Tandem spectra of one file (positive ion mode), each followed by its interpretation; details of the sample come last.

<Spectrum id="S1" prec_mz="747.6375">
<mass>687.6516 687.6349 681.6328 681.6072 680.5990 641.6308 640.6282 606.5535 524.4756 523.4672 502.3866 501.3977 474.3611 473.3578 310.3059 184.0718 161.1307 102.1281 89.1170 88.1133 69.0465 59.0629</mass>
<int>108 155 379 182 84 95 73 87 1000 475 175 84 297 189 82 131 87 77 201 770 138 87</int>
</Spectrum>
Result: Tentative composition C49H83N2O3+. This ion alone may not settle the call. Retention 9.2 min.

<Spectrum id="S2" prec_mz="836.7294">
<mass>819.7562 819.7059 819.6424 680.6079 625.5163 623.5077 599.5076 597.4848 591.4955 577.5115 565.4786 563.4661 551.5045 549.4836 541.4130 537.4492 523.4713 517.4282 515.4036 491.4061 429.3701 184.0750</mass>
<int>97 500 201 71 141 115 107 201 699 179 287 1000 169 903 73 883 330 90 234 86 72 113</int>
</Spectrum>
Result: Composition C51H98NO7+; not identified further. A better scan would help confirm this. Retention 9.2 min.

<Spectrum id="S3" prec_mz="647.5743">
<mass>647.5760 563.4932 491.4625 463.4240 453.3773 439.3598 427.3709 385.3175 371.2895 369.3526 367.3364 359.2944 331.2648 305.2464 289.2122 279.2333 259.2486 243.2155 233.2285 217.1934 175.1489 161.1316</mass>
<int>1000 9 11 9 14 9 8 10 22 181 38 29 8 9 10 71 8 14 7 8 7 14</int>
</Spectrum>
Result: Tentatively the lipid CE 18:3 (C45H74O2, [M+H]+). Confidence 0.61. Retention 9.2 min.
Annotated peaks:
m/z 279.2333 C18H31O2+
m/z 305.2464 C20H33O2+
m/z 331.2648 C22H35O2+
m/z 359.2944 C24H39O2+
m/z 367.3364 C27H43+
m/z 369.3526 C27H45+
m/z 439.3598 C30H47O2+
m/z 491.4625 C36H59+
m/z 647.5760 C45H75O2+ precursor

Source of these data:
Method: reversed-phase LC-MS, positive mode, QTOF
Run type: pooled QC
Project: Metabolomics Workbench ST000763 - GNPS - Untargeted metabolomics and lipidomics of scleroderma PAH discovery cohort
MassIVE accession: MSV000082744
